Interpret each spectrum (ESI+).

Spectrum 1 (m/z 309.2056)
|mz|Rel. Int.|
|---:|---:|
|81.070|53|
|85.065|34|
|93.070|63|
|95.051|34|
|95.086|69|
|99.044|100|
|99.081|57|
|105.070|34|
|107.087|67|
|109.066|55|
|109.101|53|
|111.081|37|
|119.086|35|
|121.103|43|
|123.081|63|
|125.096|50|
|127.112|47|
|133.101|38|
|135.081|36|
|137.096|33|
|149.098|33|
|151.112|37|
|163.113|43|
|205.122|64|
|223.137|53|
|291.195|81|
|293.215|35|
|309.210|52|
Neutral losses: H2O to 291.195. Small ions: 151.112 C10H15O+, 137.096 C9H13O+, 133.101 C10H13+, 127.112 C8H15O+, 119.086 C9H11+, 111.081 C7H11O+, 109.101 C8H13+, 105.070 C8H9+, 99.081 C6H11O+, 99.044 C5H7O2+, 95.086 C7H11+, 93.070 C7H9+, 85.065 C5H9O+, 81.070 C6H9+. No confident formula. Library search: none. Eluted at 264 s.

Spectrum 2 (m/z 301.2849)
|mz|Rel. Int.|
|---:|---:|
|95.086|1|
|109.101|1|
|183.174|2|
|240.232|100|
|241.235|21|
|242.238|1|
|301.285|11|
[M+H]+ of C17H36N2O2; probably lauramidopropyl dimethylamine oxide, CCCCCCCCCCCC(=O)NCCC[N+](C)(C)[O-] or a near isomer. Class: Fatty Acyls. Eluted at 265 s.
Peaks: 301.285: C17H37N2O2+ (precursor); 240.232: C15H30NO+
Ranked candidates for C17H36N2O2 [M+H]+: lauramidopropyl dimethylamine oxide, CCCCCCCCCCCC(=O)NCCC[N+](C)(C)[O-] (76%); not listed (24%)

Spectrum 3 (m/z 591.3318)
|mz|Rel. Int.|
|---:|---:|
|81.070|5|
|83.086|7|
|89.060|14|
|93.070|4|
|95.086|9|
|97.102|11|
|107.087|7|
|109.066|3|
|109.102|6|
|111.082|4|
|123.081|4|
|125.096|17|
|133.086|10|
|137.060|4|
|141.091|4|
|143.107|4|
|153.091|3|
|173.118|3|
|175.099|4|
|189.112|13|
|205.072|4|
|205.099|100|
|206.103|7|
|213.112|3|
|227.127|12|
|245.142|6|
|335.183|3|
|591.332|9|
Small ions: 133.086 C6H13O3+, 109.102 C8H13+, 97.102 C7H13+, 95.086 C7H11+, 89.060 C4H9O2+, 83.086 C6H11+, 81.070 C6H9+. No confident formula. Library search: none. Eluted at 266 s.

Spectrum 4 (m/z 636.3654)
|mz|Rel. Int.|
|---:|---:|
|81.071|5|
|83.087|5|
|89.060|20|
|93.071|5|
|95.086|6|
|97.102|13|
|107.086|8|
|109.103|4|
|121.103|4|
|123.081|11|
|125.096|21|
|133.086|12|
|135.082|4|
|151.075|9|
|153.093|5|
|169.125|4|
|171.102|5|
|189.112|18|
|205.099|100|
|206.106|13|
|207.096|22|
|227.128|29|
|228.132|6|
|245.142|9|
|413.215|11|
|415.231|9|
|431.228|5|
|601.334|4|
Small ions: 171.102 C9H15O3+, 133.086 C6H13O3+, 107.086 C8H11+, 97.102 C7H13+, 95.086 C7H11+, 89.060 C4H9O2+, 81.071 C6H9+. No confident formula. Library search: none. Eluted at 268 s.

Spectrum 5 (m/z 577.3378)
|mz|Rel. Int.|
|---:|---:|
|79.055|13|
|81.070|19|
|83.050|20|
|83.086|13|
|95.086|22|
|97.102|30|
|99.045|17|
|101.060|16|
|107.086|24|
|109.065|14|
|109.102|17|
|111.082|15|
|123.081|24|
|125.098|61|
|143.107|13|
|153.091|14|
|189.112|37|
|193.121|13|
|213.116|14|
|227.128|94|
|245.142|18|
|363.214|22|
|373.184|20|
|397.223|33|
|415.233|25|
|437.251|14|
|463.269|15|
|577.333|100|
Small ions: 143.107 C8H15O2+, 109.102 C8H13+, 109.065 C7H9O+, 107.086 C8H11+, 101.060 C5H9O2+, 99.045 C5H7O2+, 97.102 C7H13+, 95.086 C7H11+, 83.086 C6H11+, 83.050 C5H7O+, 81.070 C6H9+, 79.055 C6H7+. No confident formula. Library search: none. Eluted at 270 s.

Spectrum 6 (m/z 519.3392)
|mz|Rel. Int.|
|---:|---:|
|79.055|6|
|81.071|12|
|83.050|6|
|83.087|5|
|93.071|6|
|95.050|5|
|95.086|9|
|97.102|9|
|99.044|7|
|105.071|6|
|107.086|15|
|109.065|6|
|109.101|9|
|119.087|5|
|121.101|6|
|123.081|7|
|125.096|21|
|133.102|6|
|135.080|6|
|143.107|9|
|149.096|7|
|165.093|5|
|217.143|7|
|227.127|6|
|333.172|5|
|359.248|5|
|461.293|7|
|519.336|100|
Small ions: 143.107 C8H15O2+, 133.102 C10H13+, 121.101 C9H13+, 109.101 C8H13+, 109.065 C7H9O+, 107.086 C8H11+, 99.044 C5H7O2+, 97.102 C7H13+, 95.086 C7H11+, 93.071 C7H9+, 83.050 C5H7O+, 81.071 C6H9+, 79.055 C6H7+. No confident formula. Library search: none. Eluted at 272 s.

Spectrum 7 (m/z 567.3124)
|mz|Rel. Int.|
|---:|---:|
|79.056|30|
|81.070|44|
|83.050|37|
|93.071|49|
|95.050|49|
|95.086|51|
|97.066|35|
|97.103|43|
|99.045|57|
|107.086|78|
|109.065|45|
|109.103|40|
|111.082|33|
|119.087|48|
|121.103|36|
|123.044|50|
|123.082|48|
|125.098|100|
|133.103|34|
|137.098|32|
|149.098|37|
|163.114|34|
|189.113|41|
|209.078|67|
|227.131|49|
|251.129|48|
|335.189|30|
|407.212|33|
Small ions: 109.065 C7H9O+, 107.086 C8H11+, 99.045 C5H7O2+, 95.086 C7H11+, 95.050 C6H7O+, 81.070 C6H9+. No confident formula. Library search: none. Eluted at 273 s.

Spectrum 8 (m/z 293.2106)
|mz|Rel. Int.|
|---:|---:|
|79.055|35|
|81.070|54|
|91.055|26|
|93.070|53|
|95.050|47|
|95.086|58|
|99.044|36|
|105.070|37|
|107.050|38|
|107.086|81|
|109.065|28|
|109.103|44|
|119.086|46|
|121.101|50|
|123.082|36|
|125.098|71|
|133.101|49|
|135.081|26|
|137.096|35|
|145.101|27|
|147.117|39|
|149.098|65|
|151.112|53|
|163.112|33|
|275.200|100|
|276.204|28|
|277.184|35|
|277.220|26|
Neutral losses: H2O to 275.200. Small ions: 163.112 C11H15O+, 151.112 C10H15O+, 147.117 C11H15+, 145.101 C11H13+, 137.096 C9H13O+, 133.101 C10H13+, 121.101 C9H13+, 119.086 C9H11+, 109.065 C7H9O+, 107.086 C8H11+, 107.050 C7H7O+, 105.070 C8H9+, 99.044 C5H7O2+, 95.086 C7H11+, 95.050 C6H7O+, 93.070 C7H9+, 91.055 C7H7+, 81.070 C6H9+, 79.055 C6H7+. No confident formula. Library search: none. Eluted at 275 s.

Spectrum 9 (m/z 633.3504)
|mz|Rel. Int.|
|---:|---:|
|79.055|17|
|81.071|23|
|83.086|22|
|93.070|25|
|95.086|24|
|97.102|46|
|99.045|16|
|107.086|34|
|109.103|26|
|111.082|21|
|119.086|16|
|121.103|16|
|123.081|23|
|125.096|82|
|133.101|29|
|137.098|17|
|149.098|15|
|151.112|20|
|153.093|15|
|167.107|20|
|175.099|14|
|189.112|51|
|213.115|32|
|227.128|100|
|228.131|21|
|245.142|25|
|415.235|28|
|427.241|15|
Small ions: 151.112 C10H15O+, 133.101 C10H13+, 119.086 C9H11+, 107.086 C8H11+, 99.045 C5H7O2+, 97.102 C7H13+, 95.086 C7H11+, 93.070 C7H9+, 83.086 C6H11+, 81.071 C6H9+, 79.055 C6H7+. No confident formula. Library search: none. Eluted at 276 s.

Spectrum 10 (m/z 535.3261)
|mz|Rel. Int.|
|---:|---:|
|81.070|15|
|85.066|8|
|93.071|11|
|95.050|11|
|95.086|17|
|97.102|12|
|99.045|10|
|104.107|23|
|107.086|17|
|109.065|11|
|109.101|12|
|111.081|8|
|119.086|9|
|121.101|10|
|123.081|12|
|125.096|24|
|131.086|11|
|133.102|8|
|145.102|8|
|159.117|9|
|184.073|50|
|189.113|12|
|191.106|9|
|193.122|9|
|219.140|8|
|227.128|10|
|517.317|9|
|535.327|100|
Neutral losses: H2O to 517.317. Small ions: 159.117 C12H15+, 131.086 C10H11+, 121.101 C9H13+, 119.086 C9H11+, 109.101 C8H13+, 109.065 C7H9O+, 107.086 C8H11+, 104.107 C5H14NO+, 99.045 C5H7O2+, 97.102 C7H13+, 95.086 C7H11+, 95.050 C6H7O+, 93.071 C7H9+, 81.070 C6H9+. No confident formula. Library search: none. Eluted at 277 s.

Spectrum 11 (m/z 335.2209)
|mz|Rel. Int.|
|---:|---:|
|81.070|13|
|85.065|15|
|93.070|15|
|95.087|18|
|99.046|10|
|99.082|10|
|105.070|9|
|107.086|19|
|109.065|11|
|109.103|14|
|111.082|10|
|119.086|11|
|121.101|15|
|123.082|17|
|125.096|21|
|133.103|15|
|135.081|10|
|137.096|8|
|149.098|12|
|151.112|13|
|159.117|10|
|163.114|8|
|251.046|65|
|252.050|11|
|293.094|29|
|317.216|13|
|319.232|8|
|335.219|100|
Small ions: 159.117 C12H15+, 151.112 C10H15O+, 137.096 C9H13O+, 121.101 C9H13+, 119.086 C9H11+, 109.065 C7H9O+, 107.086 C8H11+, 105.070 C8H9+, 93.070 C7H9+, 85.065 C5H9O+, 81.070 C6H9+. No confident formula. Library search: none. Eluted at 277 s.

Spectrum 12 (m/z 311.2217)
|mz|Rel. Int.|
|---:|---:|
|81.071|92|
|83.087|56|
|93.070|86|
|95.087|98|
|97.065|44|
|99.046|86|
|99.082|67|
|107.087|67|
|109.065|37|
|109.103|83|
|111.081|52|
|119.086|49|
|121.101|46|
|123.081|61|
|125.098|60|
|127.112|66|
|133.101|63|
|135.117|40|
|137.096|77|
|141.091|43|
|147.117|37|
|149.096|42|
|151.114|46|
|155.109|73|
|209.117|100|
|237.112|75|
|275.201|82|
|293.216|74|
Ion formula C18H31O4+; adduct and structure open. A better scan would help confirm this. Eluted at 280 s.

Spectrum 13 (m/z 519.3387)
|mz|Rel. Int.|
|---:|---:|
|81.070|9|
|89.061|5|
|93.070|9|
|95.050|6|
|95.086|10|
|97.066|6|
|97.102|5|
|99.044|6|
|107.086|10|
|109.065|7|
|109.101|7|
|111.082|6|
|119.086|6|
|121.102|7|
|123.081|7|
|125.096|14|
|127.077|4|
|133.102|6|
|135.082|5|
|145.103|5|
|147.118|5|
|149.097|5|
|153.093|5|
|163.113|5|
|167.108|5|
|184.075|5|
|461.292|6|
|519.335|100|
Small ions: 121.102 C9H13+, 119.086 C9H11+, 109.101 C8H13+, 109.065 C7H9O+, 107.086 C8H11+, 99.044 C5H7O2+, 95.086 C7H11+, 95.050 C6H7O+, 93.070 C7H9+, 81.070 C6H9+. No confident formula. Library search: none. Eluted at 281 s.

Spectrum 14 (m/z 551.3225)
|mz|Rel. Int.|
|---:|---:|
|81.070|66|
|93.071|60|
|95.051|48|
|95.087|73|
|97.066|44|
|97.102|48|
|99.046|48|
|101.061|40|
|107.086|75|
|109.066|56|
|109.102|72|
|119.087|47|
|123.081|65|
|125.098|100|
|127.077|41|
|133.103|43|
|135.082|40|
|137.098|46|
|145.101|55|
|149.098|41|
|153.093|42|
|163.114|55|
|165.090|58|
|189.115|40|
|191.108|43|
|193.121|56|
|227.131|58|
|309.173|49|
Small ions: 145.101 C11H13+, 109.102 C8H13+, 107.086 C8H11+, 81.070 C6H9+. No confident formula. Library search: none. Eluted at 281 s.

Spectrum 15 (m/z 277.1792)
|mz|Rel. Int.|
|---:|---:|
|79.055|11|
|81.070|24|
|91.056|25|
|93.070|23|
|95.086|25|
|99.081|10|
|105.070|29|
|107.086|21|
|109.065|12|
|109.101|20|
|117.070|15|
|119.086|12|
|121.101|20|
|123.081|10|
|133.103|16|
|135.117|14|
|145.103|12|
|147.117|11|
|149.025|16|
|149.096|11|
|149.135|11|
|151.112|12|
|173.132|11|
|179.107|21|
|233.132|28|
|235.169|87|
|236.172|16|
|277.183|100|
Neutral losses: C2H2O to 235.169. Small ions: 173.132 C13H17+, 151.112 C10H15O+, 149.096 C10H13O+, 147.117 C11H15+, 135.117 C10H15+, 121.101 C9H13+, 119.086 C9H11+, 117.070 C9H9+, 109.101 C8H13+, 109.065 C7H9O+, 107.086 C8H11+, 105.070 C8H9+, 99.081 C6H11O+, 95.086 C7H11+, 93.070 C7H9+, 81.070 C6H9+, 79.055 C6H7+. No confident formula. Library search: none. Eluted at 282 s.

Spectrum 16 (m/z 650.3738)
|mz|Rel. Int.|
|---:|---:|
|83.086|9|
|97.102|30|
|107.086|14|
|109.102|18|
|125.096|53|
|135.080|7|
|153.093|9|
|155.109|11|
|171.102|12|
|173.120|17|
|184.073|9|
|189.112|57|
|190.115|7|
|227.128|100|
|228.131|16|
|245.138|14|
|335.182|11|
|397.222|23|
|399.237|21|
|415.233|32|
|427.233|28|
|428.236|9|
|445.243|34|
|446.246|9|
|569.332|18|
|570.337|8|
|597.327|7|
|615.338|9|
Best ion formula, uncertain: C31H56NO13+. Eluted at 283 s.
Peaks: 615.338: C31H51O12+; 597.327: C31H49O11+; 569.332: C30H49O10+; 445.243: C22H37O9+; 427.233: C22H35O8+; 415.233: C21H35O8+; 397.222: C21H33O7+; 227.128: C12H19O4+; 189.112: C9H17O4+; 173.120: C12H15N+•; 171.102: C9H15O3+; 109.102: C8H13+; 107.086: C8H11+; 97.102: C7H13+; 83.086: C6H11+

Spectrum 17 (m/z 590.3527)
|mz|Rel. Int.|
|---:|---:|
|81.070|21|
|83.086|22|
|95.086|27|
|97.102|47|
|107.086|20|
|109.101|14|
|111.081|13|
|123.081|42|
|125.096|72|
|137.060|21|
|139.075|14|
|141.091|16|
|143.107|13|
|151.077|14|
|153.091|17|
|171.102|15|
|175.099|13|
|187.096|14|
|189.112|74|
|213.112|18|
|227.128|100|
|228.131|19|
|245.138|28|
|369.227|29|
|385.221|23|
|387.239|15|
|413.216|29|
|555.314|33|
Best ion formula, uncertain: C29H52NO11+. Eluted at 283 s.
Peaks: 387.239: C20H35O7+; 369.227: C20H33O6+; 245.138: C12H21O5+; 227.128: C12H19O4+; 213.112: C11H17O4+; 189.112: C9H17O4+; 187.096: C9H15O4+; 175.099: C11H13NO+•; 171.102: C9H15O3+; 153.091: C9H13O2+; 143.107: C8H15O2+; 141.091: C8H13O2+; 139.075: C8H11O2+; 137.060: C8H9O2+; 111.081: C7H11O+; 109.101: C8H13+; 107.086: C8H11+; 97.102: C7H13+; 95.086: C7H11+; 83.086: C6H11+; 81.070: C6H9+

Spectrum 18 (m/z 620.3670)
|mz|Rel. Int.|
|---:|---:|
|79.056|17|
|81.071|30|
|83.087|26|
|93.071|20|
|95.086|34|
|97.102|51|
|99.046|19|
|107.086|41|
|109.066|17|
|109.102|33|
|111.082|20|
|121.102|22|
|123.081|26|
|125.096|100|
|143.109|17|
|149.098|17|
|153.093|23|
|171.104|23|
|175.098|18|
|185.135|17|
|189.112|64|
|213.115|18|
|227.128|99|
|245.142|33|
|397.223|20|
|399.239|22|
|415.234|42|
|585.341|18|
Best ion formula, uncertain: C30H54NO12+. Eluted at 284 s.
Peaks: 415.234: C21H35O8+; 399.239: C21H35O7+; 397.223: C21H33O7+; 245.142: C15H19NO2+•; 227.128: C12H19O4+; 213.115: C14H15NO+•; 189.112: C9H17O4+; 175.098: C8H15O4+; 171.104: C12H13N+•; 121.102: C9H13+; 109.102: C8H13+; 107.086: C8H11+; 97.102: C7H13+; 95.086: C7H11+

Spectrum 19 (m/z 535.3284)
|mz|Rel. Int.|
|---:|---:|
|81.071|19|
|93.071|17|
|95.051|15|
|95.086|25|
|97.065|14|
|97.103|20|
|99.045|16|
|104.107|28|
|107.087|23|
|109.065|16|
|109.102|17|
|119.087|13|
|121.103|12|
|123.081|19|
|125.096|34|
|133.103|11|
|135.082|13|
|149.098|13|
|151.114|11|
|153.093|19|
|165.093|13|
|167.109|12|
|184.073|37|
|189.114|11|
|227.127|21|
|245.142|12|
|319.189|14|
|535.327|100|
Small ions: 109.102 C8H13+, 109.065 C7H9O+, 104.107 C5H14NO+, 99.045 C5H7O2+, 97.065 C6H9O+, 95.086 C7H11+, 81.071 C6H9+. No confident formula. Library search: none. Eluted at 284 s.

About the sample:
Listed for the study as a whole: Homo sapiens, environmental samples
Instrument: Orbitrap (Q-Exactive)
Preparation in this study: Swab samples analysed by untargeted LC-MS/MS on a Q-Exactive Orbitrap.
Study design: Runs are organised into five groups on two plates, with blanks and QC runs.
Material: swab
